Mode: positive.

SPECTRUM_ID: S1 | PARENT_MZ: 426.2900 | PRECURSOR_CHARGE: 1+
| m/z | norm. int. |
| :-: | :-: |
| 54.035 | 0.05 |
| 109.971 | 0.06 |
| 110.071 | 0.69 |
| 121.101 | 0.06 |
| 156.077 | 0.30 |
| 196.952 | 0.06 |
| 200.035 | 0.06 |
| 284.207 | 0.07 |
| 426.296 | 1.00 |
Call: Small ions: 121.101 C9H13+, 110.071 C5H8N3+. Often a marker: 110.071 (histidine immonium); isomers are possible. Retention time: 3.8 min.

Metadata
Organism: Rattus norvegicus
Acquired on: Q Exactive
Extract: 50% MeOH
Method: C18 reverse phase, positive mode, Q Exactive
Setting: site MI
Material: cecum
Study: CMI - SEED - Cecum Metabolomics
Keywords: rat, cecum, SEED, CMI
